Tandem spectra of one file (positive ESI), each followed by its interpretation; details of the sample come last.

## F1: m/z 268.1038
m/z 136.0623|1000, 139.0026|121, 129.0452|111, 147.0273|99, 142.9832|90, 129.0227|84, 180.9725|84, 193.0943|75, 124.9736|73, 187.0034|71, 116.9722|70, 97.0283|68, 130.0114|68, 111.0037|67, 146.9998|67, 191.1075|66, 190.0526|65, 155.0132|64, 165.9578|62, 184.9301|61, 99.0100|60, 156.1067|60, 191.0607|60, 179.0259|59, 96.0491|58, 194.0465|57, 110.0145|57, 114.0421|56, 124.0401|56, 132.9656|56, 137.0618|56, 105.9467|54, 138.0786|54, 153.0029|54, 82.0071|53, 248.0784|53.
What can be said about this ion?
C10H14N5O4+; most likely C10H13N5O4 as [M+H]+. No structure assigned. RT 24 s.
Peak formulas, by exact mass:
  138.0786 C5H8N5+
  136.0623 C5H6N5+
  129.0452 C8H5N2+
  124.0401 C6H6NO2+
  97.0283 C5H5O2+

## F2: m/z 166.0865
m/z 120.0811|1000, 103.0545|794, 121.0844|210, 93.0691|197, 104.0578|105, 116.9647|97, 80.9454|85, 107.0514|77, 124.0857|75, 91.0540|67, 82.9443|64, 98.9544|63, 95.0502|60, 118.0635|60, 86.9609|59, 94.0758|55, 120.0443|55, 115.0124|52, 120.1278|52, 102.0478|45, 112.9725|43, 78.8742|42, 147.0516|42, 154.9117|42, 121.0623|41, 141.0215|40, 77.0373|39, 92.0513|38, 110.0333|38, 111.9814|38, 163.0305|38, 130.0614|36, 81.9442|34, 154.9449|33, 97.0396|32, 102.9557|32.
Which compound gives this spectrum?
C9H12NO2+; most likely C9H11NO2 as [M+H]+. No structure assigned. RT 31 s.
Peak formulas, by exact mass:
  120.0811 C8H10N+ loss of CH2O2
  120.0443 C7H6NO+ loss of C2H6O
  103.0545 C8H7+ loss of CH5NO2
  95.0502 C6H7O+ loss of C3H5NO
  93.0691 C7H9+ loss of C2H3NO2
  91.0540 C7H7+ loss of C2H5NO2
Ranked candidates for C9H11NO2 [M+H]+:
  Phenylalanine, NC(Cc1ccccc1)C(=O)O: 0.12
  none of these: 0.88

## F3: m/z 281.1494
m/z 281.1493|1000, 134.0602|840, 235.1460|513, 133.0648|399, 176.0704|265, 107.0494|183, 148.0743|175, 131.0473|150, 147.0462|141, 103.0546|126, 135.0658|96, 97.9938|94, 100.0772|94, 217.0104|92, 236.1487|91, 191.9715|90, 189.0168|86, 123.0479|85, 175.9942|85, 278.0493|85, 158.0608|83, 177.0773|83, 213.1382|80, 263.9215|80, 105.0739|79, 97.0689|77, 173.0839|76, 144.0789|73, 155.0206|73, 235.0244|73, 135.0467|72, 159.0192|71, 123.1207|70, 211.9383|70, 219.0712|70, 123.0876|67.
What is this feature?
Ion formula probably C14H21N2O4+. RT 39 s.
Peak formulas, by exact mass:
  281.1493 precursor
  235.1460 C13H19N2O2+ loss of CH2O2
  176.0704 C10H10NO2+
  134.0602 C8H8NO+
  133.0648 C9H9O+
  107.0494 C7H7O+
  103.0546 C8H7+
  100.0772 C5H10NO+

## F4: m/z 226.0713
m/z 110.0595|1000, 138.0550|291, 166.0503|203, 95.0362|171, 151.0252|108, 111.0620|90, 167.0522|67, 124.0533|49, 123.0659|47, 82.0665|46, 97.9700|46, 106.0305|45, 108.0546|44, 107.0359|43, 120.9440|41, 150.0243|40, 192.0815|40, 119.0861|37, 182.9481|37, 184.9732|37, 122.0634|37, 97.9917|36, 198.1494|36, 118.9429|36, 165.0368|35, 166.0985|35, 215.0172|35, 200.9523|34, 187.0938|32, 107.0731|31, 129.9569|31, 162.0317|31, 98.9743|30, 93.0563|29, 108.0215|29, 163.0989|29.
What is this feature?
C10H12NO5+; most likely C10H11NO5 as [M+H]+. No structure assigned. RT 154 s.
Peak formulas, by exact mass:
  166.0503 C8H8NO3+ loss of C2H4O2
  138.0550 C7H8NO2+ loss of C3H4O3
  110.0595 C6H8NO+
  82.0665 C5H8N+

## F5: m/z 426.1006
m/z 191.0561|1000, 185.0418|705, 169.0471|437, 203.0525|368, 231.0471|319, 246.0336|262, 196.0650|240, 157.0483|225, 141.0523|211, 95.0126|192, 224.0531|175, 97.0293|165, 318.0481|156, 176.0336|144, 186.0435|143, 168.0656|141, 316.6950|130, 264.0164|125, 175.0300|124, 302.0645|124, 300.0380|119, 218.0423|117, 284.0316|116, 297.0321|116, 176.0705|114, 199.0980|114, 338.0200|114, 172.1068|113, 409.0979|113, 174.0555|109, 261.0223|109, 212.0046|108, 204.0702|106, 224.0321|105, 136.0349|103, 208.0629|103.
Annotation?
Low-mass fragments fit 97.0293 C5H5O2+, 95.0126 C5H3O2+. Formula candidates: C14H24N3O8S2+, score 0.10. RT 169 s.

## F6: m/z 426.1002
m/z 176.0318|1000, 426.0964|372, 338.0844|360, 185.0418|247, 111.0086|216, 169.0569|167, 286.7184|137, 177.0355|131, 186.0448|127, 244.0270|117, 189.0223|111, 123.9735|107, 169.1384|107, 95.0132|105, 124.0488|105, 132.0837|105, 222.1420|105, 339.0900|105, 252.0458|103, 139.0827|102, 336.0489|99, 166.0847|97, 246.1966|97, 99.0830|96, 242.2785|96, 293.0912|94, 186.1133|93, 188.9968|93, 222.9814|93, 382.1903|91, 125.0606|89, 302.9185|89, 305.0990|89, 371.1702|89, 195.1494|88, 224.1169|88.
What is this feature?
Low-mass fragments fit 125.0606 C7H9O2+, 111.0086 C5H3O3+, 95.0132 C5H3O2+. RT 204 s.

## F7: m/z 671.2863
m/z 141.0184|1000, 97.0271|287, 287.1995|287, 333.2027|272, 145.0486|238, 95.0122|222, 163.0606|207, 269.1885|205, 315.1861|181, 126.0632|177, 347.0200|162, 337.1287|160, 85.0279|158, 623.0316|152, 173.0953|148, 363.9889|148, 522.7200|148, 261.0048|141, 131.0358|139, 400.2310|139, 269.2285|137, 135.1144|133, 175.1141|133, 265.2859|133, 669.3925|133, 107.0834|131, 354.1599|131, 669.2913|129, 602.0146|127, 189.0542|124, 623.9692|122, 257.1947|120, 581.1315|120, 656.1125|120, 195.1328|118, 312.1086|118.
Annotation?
Ion formula probably C32H47O15+. A better scan would help confirm this. RT 238 s.
Peak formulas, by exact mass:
  337.1287 C17H21O7+
  287.1995 C19H27O2+
  269.2285 C20H29+
  269.1885 C19H25O+
  189.0542 C11H9O3+
  173.0953 C12H13O+
  163.0606 C6H11O5+
  145.0486 C6H9O4+
  141.0184 C6H5O4+
  95.0122 C5H3O2+
  85.0279 C4H5O2+

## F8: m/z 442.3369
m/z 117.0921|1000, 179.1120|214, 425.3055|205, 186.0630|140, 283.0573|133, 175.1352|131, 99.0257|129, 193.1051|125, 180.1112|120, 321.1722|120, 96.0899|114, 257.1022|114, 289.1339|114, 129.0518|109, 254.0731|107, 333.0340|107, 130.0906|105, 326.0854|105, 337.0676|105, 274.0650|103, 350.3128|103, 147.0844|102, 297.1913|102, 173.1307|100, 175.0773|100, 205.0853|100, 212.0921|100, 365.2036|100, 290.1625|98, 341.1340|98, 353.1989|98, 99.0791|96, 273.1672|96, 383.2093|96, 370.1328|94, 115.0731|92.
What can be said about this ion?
[M+NH4]+ of C21H44O8; best candidate, uncertain: PPG (7), CC(O)COC(C)COC(C)COC(C)COC(C)COC(C)COC(C)CO. Some main peaks are unassigned, so the spectrum may be mixed. RT 268 s.

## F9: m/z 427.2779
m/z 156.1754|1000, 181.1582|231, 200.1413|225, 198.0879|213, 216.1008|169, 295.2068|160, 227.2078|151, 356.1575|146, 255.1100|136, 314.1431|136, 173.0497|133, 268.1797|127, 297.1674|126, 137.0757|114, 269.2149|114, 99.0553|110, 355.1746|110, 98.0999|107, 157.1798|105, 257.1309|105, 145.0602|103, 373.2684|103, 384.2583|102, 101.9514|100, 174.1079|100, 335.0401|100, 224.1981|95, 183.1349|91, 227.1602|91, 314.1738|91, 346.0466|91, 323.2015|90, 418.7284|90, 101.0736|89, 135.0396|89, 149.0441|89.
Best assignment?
Low-mass fragments fit 156.1754 C10H22N+, 145.0602 C5H9N2O3+, 99.0553 C4H7N2O+. RT 279 s.

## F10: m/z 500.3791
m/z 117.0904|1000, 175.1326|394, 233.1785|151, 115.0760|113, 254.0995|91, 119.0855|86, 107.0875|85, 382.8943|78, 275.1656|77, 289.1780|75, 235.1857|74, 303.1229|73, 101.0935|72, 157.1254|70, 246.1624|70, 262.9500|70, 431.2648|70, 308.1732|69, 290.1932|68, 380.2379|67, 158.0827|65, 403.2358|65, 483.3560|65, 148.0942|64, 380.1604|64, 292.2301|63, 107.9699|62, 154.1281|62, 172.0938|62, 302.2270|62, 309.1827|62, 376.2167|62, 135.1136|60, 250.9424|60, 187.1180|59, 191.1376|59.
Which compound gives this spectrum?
[M+NH4]+ of C24H50O9; best candidate, uncertain: PPG (8), CC(O)COC(C)COC(C)COC(C)COC(C)COC(C)COC(C)COC(C)CO. RT 289 s.
Peak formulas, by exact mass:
  483.3560 C24H51O9+ loss of NH3
  275.1656 C17H23O3+
  175.1326 C9H19O3+
  158.0827 C7H12NO3+
  119.0855 C9H11+
  117.0904 C6H13O2+
  115.0760 C6H11O2+
Ranked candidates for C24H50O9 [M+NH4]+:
  PPG (8), CC(O)COC(C)COC(C)COC(C)COC(C)COC(C)COC(C)COC(C)CO: 0.52
  none of these: 0.48

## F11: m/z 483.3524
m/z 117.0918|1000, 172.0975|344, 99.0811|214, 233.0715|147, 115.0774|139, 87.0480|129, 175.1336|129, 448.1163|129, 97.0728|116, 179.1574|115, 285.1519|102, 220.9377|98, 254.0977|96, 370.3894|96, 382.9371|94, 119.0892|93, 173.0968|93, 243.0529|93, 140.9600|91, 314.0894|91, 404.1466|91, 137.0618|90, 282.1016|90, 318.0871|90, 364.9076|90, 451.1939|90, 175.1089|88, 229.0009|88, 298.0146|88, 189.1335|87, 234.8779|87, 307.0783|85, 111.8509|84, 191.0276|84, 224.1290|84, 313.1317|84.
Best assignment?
[M+H]+ of C24H50O9, probably PPG (8), CC(O)COC(C)COC(C)COC(C)COC(C)COC(C)COC(C)COC(C)CO. Likely class: Organooxygen compounds. RT 289 s.
Peak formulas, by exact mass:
  175.1336 C9H19O3+
  173.0968 C12H13O+
  117.0918 C6H13O2+
  99.0811 C6H11O+
Ranked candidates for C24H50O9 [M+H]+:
  PPG (8), CC(O)COC(C)COC(C)COC(C)COC(C)COC(C)COC(C)COC(C)CO: 0.79
  none of these: 0.21

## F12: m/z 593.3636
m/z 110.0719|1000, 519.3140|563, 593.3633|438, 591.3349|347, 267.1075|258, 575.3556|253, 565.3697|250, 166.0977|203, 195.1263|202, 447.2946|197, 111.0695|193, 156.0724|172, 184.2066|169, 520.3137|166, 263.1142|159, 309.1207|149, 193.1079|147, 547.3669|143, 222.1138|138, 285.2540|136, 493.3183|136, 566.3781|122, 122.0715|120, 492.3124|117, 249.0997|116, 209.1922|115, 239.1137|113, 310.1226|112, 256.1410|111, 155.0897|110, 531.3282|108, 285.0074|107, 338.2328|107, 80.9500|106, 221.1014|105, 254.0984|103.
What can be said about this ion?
Ion formula probably C29H49N6O7+. A better scan would help confirm this. RT 311 s.
Peak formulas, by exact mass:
  593.3633 precursor
  575.3556 C29H47N6O6+ loss of H2O
  565.3697 C28H49N6O6+ loss of CO
  531.3282 C27H43N6O5+ loss of C2H6O2
  520.3137 C26H42N5O6+ loss of C3H7NO
  310.1226 C22H16NO+
  309.1207 C13H17N4O5+
  285.2540 C16H33N2O2+
  267.1075 C11H15N4O4+
  249.0997 C11H13N4O3+
  222.1138 C12H16NO3+
  184.2066 C12H26N+
  166.0977 C8H12N3O+
  122.0715 C6H8N3+
  110.0719 C5H8N3+

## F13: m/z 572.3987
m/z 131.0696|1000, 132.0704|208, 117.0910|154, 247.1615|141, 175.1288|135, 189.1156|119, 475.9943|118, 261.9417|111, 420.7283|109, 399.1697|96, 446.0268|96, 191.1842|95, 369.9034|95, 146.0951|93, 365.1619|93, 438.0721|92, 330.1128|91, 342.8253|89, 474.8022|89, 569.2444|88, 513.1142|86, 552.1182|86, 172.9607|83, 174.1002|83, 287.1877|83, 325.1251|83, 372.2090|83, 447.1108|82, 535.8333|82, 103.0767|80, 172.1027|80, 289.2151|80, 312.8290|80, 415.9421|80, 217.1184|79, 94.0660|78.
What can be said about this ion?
Low-mass fragments fit 103.0767 C5H11O2+, 94.0660 C6H8N+. RT 312 s.

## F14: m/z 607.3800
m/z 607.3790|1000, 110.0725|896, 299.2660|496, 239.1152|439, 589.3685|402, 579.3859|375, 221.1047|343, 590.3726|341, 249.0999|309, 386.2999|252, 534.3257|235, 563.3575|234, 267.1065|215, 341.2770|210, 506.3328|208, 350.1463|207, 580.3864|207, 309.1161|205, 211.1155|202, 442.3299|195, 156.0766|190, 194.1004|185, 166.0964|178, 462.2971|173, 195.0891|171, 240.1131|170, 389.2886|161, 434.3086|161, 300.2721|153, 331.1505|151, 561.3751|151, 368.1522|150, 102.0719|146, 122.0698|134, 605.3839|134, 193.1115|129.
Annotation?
Mass differences fit H2O to 589.3685, CO to 579.3859, CH2O2 to 561.3751. RT 323 s.

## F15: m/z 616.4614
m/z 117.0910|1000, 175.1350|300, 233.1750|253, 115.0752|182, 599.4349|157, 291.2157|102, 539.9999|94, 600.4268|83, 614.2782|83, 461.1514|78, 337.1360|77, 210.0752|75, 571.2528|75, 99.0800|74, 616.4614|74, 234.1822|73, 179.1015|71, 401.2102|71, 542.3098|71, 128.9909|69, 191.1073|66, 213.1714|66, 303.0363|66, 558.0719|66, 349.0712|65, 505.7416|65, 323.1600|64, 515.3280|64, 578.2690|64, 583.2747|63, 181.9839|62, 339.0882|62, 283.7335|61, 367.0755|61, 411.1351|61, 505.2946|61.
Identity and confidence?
Ion formula probably C30H66NO11+. RT 326 s.
Peak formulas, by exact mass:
  616.4614 precursor
  599.4349 C30H63O11+ loss of NH3
  291.2157 C15H31O5+
  233.1750 C12H25O4+
  210.0752 C10H12NO4+
  191.1073 C12H15O2+
  117.0910 C6H13O2+
  115.0752 C6H11O2+
  99.0800 C6H11O+

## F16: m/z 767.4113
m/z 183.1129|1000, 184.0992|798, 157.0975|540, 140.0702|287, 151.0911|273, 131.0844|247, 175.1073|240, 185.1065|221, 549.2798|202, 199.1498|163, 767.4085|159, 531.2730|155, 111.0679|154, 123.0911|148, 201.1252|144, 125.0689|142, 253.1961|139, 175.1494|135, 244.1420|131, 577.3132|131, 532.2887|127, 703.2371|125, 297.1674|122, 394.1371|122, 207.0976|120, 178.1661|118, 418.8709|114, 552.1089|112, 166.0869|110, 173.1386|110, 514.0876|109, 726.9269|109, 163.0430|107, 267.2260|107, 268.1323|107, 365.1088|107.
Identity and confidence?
Ion formula probably C42H59N2O11+. RT 327 s.
Peak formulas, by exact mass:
  767.4085 precursor
  549.2798 C28H41N2O9+
  394.1371 C15H24NO11+
  297.1674 C11H25N2O7+
  268.1323 C17H18NO2+
  253.1961 C19H25+
  207.0976 C7H15N2O5+
  201.1252 C9H17N2O3+
  199.1498 C15H19+
  185.1065 C12H13N2+
  183.1129 C9H15N2O2+
  175.1494 C13H19+
  175.1073 C7H15N2O3+
  166.0869 C9H12NO2+
  157.0975 C7H13N2O2+
  140.0702 C7H10NO2+
  131.0844 C10H11+
  123.0911 C7H11N2+
Ranked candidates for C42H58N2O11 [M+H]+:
  COC(=O)NC1C(C)OC(OC2CC=C(C)C3C=CC4C(C)C(C)CC(C)C4C3(C)C(O)=C3C(=O)OC4(CC(C)=CC(O)C4C=C2C)C3=O)CC1(C)[N+](=O)[O-]: 0.10
  Lobophorin H12, COC(=O)NC1C(C)OC(OC2C(C)CC(C)C3C2C=CC2C(C)=CCC(O)C(C)=CC4C=C(C)C(C)CC45OC(=O)C(=C(O)C23C)C5=O)CC1(C)[N+](=O)[O-]: 0.08
  COC(=O)NC1C(C)OC(OC2CC=C(C)C3C=CC4C(O)C(C)CC(C)C4C3(C)C(O)=C3C(=O)OC4(CC(C)C(C)=CC4C=C2C)C3=O)CC1(C)[N+](=O)[O-]: 0.05
  COC(=O)NC1C(C)OC(OC2C(C)CC(C)C3C2C=CC2C(C)=CCC(O)C(C)=CC4C=C(C)C(C)CC45OC(=O)C(=C(O)C23C(=O)O)C5=O)CC1(C)N (in silico): 0.04
  none of these: 0.73

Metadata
Source: Zea mays
Mass spectrometer: maXis
Preparation in this study: Rhizosphere extracted with 80% methanol; maXis QTOF, C18 column, positive mode, 5 µL injection.
Treatment: LB only (control)
Material: maize rhizosphere
Method: C18 column, positive mode, maXis
Extract: 80% methanol
Project: 2015 10 05 BacilliInteractions
